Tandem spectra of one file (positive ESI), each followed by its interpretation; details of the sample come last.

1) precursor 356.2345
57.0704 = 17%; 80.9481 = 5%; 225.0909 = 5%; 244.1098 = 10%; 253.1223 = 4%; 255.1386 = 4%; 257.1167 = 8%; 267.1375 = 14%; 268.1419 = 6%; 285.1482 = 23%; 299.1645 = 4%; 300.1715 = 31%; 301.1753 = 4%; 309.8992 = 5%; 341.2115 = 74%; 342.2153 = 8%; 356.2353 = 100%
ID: Mass differences fit C4H8 to 300.1715. Small ions: 57.0704 C4H9+. Eluted at 5.2 min.

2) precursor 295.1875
57.0704 = 100% C4H9+; 69.0703 = 12% C5H9+; 80.9483 = 25%; 81.0702 = 25% C6H9+; 83.0857 = 26% C6H11+; 95.0855 = 37% C7H11+; 97.1012 = 10% C7H13+; 102.9110 = 6%; 109.1011 = 14% C8H13+; 111.1167 = 10% C8H15+; 121.1012 = 10% C9H13+; 123.1170 = 25% C9H15+; 137.1326 = 10% C10H17+; 148.9635 = 6%; 159.0639 = 6%; 165.0904 = 6%; 239.1635 = 13% C14H23O3+ (loss of CH5NaO); 295.1885 = 59% precursor
ID: Ion C15H28NaO4+, likely [M+Na]+ of C15H28O4; structure open. Another ion of the same compound would help confirm this. (p = 0.89). Eluted at 4.8 min.

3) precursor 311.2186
57.0704 = 10% C4H9+; 69.0701 = 8% C5H9+; 71.0858 = 3% C5H11+; 71.9533 = 2%; 73.0289 = 3% C3H5O2+; 80.9480 = 8%; 81.0700 = 9% C6H9+; 82.9448 = 3%; 83.0856 = 8% C6H11+; 89.0599 = 3%; 95.0855 = 9% C7H11+; 97.1017 = 3% C7H13+; 109.1014 = 9% C8H13+; 121.1008 = 3% C9H13+; 123.1167 = 5% C9H15+; 137.1326 = 2% C10H17+; 156.0123 = 2%; 156.0774 = 3%; 163.1482 = 2% C12H19+; 197.1526 = 2%; 311.2187 = 100% precursor
ID: Tentative composition C16H32NaO4+. (p = 0.77). Eluted at 5.0 min.

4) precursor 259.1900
55.0548 = 15% C4H7+; 57.0703 = 26% C4H9+; 62.9903 = 5%; 69.0703 = 19% C5H9+; 71.0861 = 5% C5H11+; 77.0059 = 6%; 80.9482 = 13%; 82.9453 = 12%; 83.0494 = 7% C5H7O+; 83.0857 = 12% C6H11+; 87.0263 = 4%; 91.0211 = 4%; 95.0857 = 5% C7H11+; 97.1015 = 8% C7H13+; 101.0597 = 61% C5H9O2+; 111.0442 = 74% C6H7O2+; 111.1168 = 4% C8H15+; 121.1024 = 3%; 129.0546 = 100% C6H9O3+; 147.0654 = 39% C6H11O4+; 173.1329 = 6% C13H17+ (loss of CH10O4); 175.1132 = 4%; 185.1171 = 28% C10H17O3+ (loss of C4H10O); 203.1283 = 5% C10H19O4+ (loss of C4H8)
ID: Likely Mono(2-ethylhexyl) adipate, CCCCC(CC)COC(=O)CCCCC(=O)O or a close isomer (C14H26O4, [M+H]+). Likely class: Fatty Acyls. (p = 0.80). Eluted at 4.6 min.
Structure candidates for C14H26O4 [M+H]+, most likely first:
- Mono(2-ethylhexyl) adipate, CCCCC(CC)COC(=O)CCCCC(=O)O 0.19
- Diisobutyl adipate, CC(C)COC(=O)CCCCC(=O)OCC(C)C 0.04
- something else 0.77

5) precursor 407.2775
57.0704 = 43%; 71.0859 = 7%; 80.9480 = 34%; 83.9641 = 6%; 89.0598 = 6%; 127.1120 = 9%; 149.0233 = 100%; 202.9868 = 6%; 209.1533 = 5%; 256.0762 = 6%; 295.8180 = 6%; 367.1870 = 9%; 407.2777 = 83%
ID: Tentative composition C22H40NaO5+. Another ion of the same compound would help confirm this. Eluted at 5.3 min.

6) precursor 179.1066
56.9653 = 40%; 57.0704 = 14% C4H9+; 58.0657 = 17%; 67.0546 = 7% C5H7+; 73.0287 = 29% C3H5O2+; 81.0700 = 41% C6H9+ (loss of C5H6O2); 88.0218 = 5%; 91.0543 = 20% C7H7+ (loss of C4H8O2); 93.0701 = 12% C7H9+ (loss of C4H6O2); 95.0856 = 16% C7H11+ (loss of C4H4O2); 97.9914 = 20%; 105.0701 = 20% C8H9+ (loss of C3H6O2); 107.0854 = 24% C8H11+ (loss of C3H4O2); 109.1014 = 14% C8H13+ (loss of C3H2O2); 116.0016 = 15%; 119.0494 = 41% C8H7O+ (loss of C3H8O); 119.0853 = 28% C9H11+ (loss of C2H4O2); 121.1012 = 5% C9H13+ (loss of C2H2O2); 123.0803 = 5% C8H11O+ (loss of C3H4O); 123.1169 = 99% C9H15+ (loss of C2O2); 133.1013 = 64% C10H13+ (loss of CH2O2); 134.0125 = 5%; 135.1168 = 100% C10H15+ (loss of CO2); 137.0966 = 6% C9H13O+ (loss of C2H2O); 147.0442 = 7%; 151.1127 = 5% C10H15O+ (loss of CO); 155.9749 = 7%; 179.1060 = 54% precursor
ID: Ion C11H15O2+, likely [M+H]+ of C11H14O2; structure open. (p = 0.84). Eluted at 4.1 min.

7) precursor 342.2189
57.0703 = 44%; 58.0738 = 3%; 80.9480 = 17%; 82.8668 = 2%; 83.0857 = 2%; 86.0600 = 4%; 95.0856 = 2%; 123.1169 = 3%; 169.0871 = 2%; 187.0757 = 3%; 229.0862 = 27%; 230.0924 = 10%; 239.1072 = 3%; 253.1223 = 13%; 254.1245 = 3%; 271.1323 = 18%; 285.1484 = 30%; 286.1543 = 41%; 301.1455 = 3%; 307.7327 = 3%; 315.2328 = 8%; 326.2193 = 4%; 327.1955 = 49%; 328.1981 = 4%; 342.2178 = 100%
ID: Small ions: 123.1169 C9H15+, 86.0600 C4H8NO+, 57.0703 C4H9+. Eluted at 5.1 min.

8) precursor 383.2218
57.0704 = 25% C4H9+; 80.9480 = 4%; 281.1539 = 4%; 311.1273 = 7% C19H19O4+ (loss of C5H12); 327.1589 = 100% C20H23O4+ (loss of C4H8); 328.1623 = 11%; 355.2269 = 6% C23H31O3+ (loss of CO); 383.2209 = 9% precursor
ID: Tentative composition C24H31O4+. (p = 0.69). Eluted at 5.3 min.

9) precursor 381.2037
57.0704 = 26% C4H9+; 59.0610 = 4%; 71.0860 = 2% C5H11+; 80.9482 = 20%; 89.0598 = 5%; 109.1013 = 4% C8H13+; 109.9722 = 2%; 143.0816 = 2%; 233.1168 = 3% C14H17O3+; 249.1849 = 4% C16H25O2+; 261.0020 = 3%; 289.1794 = 5%; 363.2525 = 8%; 381.2037 = 100% precursor
ID: Tentative composition C22H30NaO4+. (p = 0.63). Eluted at 4.6 min.

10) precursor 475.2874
51.9391 = 3%; 57.0703 = 43% C4H9+; 59.0609 = 7%; 62.9822 = 4%; 80.9481 = 10%; 101.0710 = 17%; 133.1014 = 4% C10H13+; 149.0962 = 26% C10H13O+; 163.1121 = 26% C11H15O+; 177.1022 = 5%; 213.0586 = 21% C10H13O3S+; 233.1647 = 10%; 243.1022 = 30% C15H15O3+; 244.1039 = 5%; 255.2822 = 5%; 269.1199 = 23% C14H21O3S+; 299.1640 = 29% C19H23O3+; 363.1645 = 29% C20H27O4S+; 374.0182 = 5%; 419.2266 = 29% C24H35O4S+ (loss of C4H8); 475.2873 = 100% precursor
ID: Tentative composition C28H43O4S+. (p = 0.70). Eluted at 5.3 min.
Structure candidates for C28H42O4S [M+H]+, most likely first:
- CC(C)(C)CC(C)(C)c1ccc(O)c(S(=O)(=O)c2cc(C(C)(C)CC(C)(C)C)ccc2O)c1 0.17
- CC(C)(C)c1cc(S(=O)(=O)c2cc(C(C)(C)C)c(O)c(C(C)(C)C)c2)cc(C(C)(C)C)c1O 0.15
- CC(C)(C)c1cc(C(C)(C)C)c(O)c(S(=O)(=O)c2cc(C(C)(C)C)cc(C(C)(C)C)c2O)c1 0.08
- CC(C)(C)c1cc(S(=O)(=O)c2cc(C(C)(C)C)c(O)cc2C(C)(C)C)c(C(C)(C)C)cc1O 0.05
- something else 0.55

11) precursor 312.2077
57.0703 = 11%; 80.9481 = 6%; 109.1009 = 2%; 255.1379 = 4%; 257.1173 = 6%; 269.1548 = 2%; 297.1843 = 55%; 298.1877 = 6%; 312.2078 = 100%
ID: Small ions: 57.0703 C4H9+. Candidate ion formulas, none certain: C19H26N3O+ (score 0.31, explains 64%). Eluted at 4.8 min.

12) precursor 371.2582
57.0704 = 24% C4H9+; 203.0706 = 22% C12H11O3+; 233.1536 = 47% C15H21O2+; 241.1214 = 3%; 259.1324 = 16% C16H19O3+; 269.1900 = 4%; 297.1843 = 11% C20H25O2+ (loss of C4H10O); 315.1954 = 100% C20H27O3+ (loss of C4H8); 316.1992 = 9%; 371.2585 = 61% precursor
ID: Ion C24H35O3+, likely [M+H]+ of C24H34O3; structure open. (p = 0.74). Eluted at 5.3 min.

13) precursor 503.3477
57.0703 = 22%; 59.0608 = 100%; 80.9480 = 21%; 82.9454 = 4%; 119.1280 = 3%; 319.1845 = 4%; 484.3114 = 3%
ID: Small ions: 59.0608 C2H7N2+, 57.0703 C4H9+. Eluted at 5.0 min.

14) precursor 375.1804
57.0703 = 32% C4H9+; 73.0651 = 20% C4H9O+; 80.9480 = 7%; 82.9450 = 6%; 95.0856 = 6% C7H11+; 123.1167 = 7% C9H15+; 149.0598 = 22% C9H9O2+; 209.0966 = 18% C15H13O+; 210.1042 = 6%; 225.1267 = 29% C16H17O+; 237.0910 = 42%; 241.1224 = 24% C16H17O2+; 242.1300 = 10% C16H18O2+•; 247.1337 = 10% C15H19O3+; 255.1007 = 6% C16H15O3+; 259.1328 = 9% C16H19O3+; 263.0914 = 7% C14H15O5+; 269.1171 = 80% C17H17O3+; 301.1065 = 36% C17H17O5+ (loss of C4H10O); 301.1430 = 33% C18H21O4+ (loss of C3H6O2); 301.1758 = 7%; 311.1626 = 9% C20H23O3+ (loss of CH2O2 + H2O); 319.1534 = 46% C18H23O5+ (loss of C3H4O); 320.9233 = 4%; 329.1775 = 14%; 341.2108 = 5%; 357.2061 = 100%; 358.2112 = 5%
ID: Ion C21H27O6+, likely [M+H]+ of C21H26O6; structure open. (p = 0.72). Eluted at 4.1 min.

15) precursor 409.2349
57.0704 = 26% C4H9+; 59.0609 = 4%; 71.0859 = 3% C5H11+; 80.9480 = 2%; 85.1010 = 3% C6H13+; 89.0598 = 12%; 163.1116 = 3% C11H15O+; 306.7681 = 2%; 409.2353 = 100% precursor
ID: Tentative composition C24H34NaO4+. Another ion of the same compound would help confirm this. (p = 0.60). Eluted at 4.9 min.

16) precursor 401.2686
57.0704 = 24% C4H9+; 80.9480 = 7%; 177.1278 = 3%; 233.1548 = 3%; 233.1900 = 100% C16H25O+; 234.1929 = 8%; 299.2007 = 6% C20H27O2+; 301.1793 = 25% C19H25O3+; 327.1951 = 11% C21H27O3+ (loss of C4H10O); 343.2227 = 12%; 344.1571 = 3%; 357.2429 = 19% C23H33O3+ (loss of C2H4O)
ID: Ion C25H37O4+, likely [M+H]+ of C25H36O4; structure open. (p = 0.85). Eluted at 5.0 min.

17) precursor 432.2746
57.0704 = 49% C4H9+; 80.9480 = 10%; 119.0854 = 4% C9H11+; 233.1919 = 3%; 257.1173 = 4%; 289.1772 = 4%; 297.1848 = 8% C20H25O2+; 299.1623 = 4%; 301.1430 = 67% C18H21O4+; 302.1458 = 11%; 313.1790 = 52% C20H25O3+; 314.1834 = 4%; 319.1539 = 4% C18H23O5+; 320.1589 = 3%; 341.1743 = 10%; 343.1566 = 4%; 357.2065 = 65% C22H29O4+ (loss of C3H9NO); 358.2108 = 4%; 359.1862 = 3%; 369.2430 = 100% C24H33O3+ (loss of CH5NO2); 370.2460 = 12%; 383.2593 = 11%
ID: Tentative composition C25H38NO5+. (p = 0.83). Eluted at 5.1 min.

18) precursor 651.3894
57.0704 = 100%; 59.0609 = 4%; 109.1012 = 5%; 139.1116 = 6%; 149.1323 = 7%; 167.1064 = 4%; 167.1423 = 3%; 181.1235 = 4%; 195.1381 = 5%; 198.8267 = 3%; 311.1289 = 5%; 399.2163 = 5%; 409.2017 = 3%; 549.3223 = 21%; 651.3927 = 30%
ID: Candidate ion formulas, none certain: C39H55O8+ (score 0.56, explains 91%). Top candidate: [M+H]+ of C39H54O8. Under C39H55O8+: fragments: 549.3223 C34H45O6+, 399.2163 C24H31O5+, 311.1289 C19H19O4+, 195.1381 C12H19O2+, 181.1235 C11H17O2+, 149.1323 C11H17+, 139.1116 C9H15O+, 109.1012 C8H13+, 57.0704 C4H9+. Eluted at 5.3 min.

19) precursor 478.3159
57.0704 = 64% C4H9+; 80.9480 = 3%; 95.0855 = 8% C7H11+; 109.1012 = 17% C8H13+; 119.0858 = 3%; 139.0753 = 4% C8H11O2+; 149.1326 = 7% C11H17+; 151.1484 = 9% C11H19+; 167.1430 = 9% C11H19O+; 195.1382 = 38% C12H19O2+; 215.1064 = 4% C14H15O2+; 221.0809 = 4%; 233.0802 = 7% C13H13O4+; 257.1170 = 10% C16H17O3+; 273.0746 = 4%; 311.1301 = 4%; 311.1637 = 43%; 313.1798 = 13%; 329.1382 = 49%; 330.1419 = 3%; 341.1730 = 4%; 397.2378 = 100% C25H33O4+ (loss of C2H11NO2); 398.2423 = 8%; 415.2022 = 36%; 415.2509 = 21%; 416.2117 = 4%; 433.2222 = 4%
ID: Ion C27H44NO6+, likely [M+NH4]+ of C27H40O6; structure open. (p = 0.85). Eluted at 4.0 min.

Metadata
Source given for the study: environmental samples
Mass spectrometer: Q Exactive
Preparation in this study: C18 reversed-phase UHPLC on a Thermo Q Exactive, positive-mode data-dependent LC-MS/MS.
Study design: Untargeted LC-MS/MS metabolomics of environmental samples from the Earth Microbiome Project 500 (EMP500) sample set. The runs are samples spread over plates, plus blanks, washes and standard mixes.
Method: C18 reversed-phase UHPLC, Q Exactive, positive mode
Dataset: EMP 500 Metabolomics
